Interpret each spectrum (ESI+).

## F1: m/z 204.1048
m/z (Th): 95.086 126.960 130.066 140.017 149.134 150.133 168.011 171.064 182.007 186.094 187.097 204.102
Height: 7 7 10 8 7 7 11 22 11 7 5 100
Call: Neutral losses: H2O to 186.094. Small ions: 130.066 C9H8N+, 95.086 C7H11+. Commonly read as 130.066 (indole methylene), though other structures fit. Observed at 47 s.

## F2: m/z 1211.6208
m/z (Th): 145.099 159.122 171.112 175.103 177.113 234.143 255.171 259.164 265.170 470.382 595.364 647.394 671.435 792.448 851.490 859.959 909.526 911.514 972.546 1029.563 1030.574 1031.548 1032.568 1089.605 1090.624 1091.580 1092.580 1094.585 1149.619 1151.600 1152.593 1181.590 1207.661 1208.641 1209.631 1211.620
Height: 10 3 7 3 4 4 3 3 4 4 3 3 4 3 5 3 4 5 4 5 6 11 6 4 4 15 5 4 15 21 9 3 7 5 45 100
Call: Neutral losses: C2H4O2 to 1151.600. Observed at 428 s.

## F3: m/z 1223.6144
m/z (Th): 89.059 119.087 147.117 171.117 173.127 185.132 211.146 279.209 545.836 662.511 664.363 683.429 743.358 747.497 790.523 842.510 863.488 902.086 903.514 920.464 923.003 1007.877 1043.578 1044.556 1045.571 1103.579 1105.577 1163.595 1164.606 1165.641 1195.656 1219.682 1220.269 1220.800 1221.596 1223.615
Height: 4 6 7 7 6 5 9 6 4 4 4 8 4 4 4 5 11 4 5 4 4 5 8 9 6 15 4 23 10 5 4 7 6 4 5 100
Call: Neutral losses: C2H4O2 to 1163.595. Small ions: 171.117 C13H15+, 147.117 C11H15+, 89.059 C4H9O2+. Commonly read as 89.059 (polyethylene glycol unit), though other structures fit. Observed at 428 s.

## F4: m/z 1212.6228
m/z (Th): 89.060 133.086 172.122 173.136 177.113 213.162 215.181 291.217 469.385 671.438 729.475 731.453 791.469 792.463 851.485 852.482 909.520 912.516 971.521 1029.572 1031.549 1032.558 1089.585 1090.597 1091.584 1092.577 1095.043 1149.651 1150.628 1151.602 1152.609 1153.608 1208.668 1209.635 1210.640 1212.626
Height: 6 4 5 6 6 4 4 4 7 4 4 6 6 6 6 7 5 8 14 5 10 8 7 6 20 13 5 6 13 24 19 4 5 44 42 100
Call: Neutral losses: C6H12O6 to 1032.558. Small ions: 89.060 C4H9O2+. Observed at 436 s.

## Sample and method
Organism or sample type: Homo sapiens
Acquired on: maXis
Preparation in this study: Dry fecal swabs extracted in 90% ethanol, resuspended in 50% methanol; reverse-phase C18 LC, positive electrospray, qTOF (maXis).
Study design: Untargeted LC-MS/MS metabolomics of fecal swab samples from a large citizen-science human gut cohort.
Material: feces
Clinical group: unhealthy (not otherwise specified)
Extract: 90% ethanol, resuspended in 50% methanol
Study: AmericanGut3K dataset
